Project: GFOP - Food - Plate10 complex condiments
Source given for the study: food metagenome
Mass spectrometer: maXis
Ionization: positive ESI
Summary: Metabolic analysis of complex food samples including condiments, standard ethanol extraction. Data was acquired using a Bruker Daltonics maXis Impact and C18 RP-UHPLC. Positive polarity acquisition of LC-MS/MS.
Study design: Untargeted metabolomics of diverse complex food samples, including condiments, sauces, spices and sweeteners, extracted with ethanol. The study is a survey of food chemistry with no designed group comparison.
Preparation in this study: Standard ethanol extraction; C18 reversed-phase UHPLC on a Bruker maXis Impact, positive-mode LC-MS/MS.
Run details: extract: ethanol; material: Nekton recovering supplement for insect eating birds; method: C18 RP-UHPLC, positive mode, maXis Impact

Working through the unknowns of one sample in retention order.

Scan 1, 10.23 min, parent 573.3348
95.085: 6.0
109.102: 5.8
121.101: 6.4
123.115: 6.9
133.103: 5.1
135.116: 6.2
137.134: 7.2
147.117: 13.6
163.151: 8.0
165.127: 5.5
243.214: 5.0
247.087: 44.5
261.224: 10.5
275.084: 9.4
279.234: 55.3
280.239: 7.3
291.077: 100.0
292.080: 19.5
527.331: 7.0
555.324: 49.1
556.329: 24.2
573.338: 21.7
Precursor loses H2O to 555.324. By mass alone: 147.117 C11H15+, 135.116 C10H15+, 121.101 C9H13+, 95.085 C7H11+.

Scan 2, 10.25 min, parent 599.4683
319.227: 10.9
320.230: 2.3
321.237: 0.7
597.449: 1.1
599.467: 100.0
Ion C36H64NaO5+, likely [M+Na]+ of C36H64O5; structure open. Estimated probability 0.77.
Annotated peaks: 319.227 = C20H31O3+; 599.467 = precursor

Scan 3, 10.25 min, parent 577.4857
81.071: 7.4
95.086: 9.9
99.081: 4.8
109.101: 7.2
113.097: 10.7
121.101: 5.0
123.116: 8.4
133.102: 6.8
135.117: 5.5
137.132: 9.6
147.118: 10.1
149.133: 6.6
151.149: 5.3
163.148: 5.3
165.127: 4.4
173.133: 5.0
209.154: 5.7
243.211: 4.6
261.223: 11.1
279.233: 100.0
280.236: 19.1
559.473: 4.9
Best ion formula, uncertain: C36H65O5+. Estimated probability 0.90.
Annotated peaks: 81.071 = C6H9+; 95.086 = C7H11+; 99.081 = C6H11O+; 109.101 = C8H13+; 113.097 = C7H13O+; 121.101 = C9H13+; 123.116 = C9H15+; 133.102 = C10H13+; 135.117 = C10H15+; 137.132 = C10H17+; 147.118 = C11H15+; 149.133 = C11H17+; 151.149 = C11H19+; 163.148 = C12H19+; 165.127 = C11H17O+; 173.133 = C13H17+; 209.154 = C13H21O2+; 243.211 = C18H27+; 279.233 = C18H31O2+; 559.473 = C36H63O4+ (H2O lost)

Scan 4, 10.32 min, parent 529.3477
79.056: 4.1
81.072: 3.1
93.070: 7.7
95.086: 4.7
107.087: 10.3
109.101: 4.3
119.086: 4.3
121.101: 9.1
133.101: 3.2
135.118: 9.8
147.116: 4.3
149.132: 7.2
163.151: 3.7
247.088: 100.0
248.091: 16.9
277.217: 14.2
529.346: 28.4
By mass alone: 149.132 C11H17+, 135.118 C10H15+, 121.101 C9H13+, 93.070 C7H9+.

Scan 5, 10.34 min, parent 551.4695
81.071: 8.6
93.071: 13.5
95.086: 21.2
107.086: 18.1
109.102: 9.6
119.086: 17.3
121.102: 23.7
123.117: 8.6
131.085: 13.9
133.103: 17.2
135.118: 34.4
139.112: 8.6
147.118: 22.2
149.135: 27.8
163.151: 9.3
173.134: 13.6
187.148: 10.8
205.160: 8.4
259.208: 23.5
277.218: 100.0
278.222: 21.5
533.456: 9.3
By mass alone: 139.112 C9H15O+, 135.118 C10H15+, 131.085 C10H11+, 123.117 C9H15+, 121.102 C9H13+, 119.086 C9H11+, 109.102 C8H13+, 107.086 C8H11+, 95.086 C7H11+.

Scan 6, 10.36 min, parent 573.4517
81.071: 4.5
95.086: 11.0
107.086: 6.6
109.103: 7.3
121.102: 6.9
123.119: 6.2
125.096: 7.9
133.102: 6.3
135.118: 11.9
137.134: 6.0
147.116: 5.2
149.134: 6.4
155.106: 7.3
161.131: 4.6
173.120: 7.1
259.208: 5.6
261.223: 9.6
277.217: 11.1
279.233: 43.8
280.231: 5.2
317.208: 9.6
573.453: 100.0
By mass alone: 147.116 C11H15+, 133.102 C10H13+, 125.096 C8H13O+, 107.086 C8H11+, 95.086 C7H11+.

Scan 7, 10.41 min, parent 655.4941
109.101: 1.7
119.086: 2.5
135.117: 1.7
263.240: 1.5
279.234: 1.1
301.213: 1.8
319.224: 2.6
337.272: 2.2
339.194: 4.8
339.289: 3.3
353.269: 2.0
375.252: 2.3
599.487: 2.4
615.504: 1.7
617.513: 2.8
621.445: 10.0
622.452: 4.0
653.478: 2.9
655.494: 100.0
By mass alone: 135.117 C10H15+, 119.086 C9H11+, 109.101 C8H13+.

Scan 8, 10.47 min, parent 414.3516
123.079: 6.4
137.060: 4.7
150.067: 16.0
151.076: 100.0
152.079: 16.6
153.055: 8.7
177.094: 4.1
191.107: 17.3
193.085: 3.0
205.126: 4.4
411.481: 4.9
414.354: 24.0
By mass alone: 153.055 C8H9O3+, 151.076 C9H11O2+.
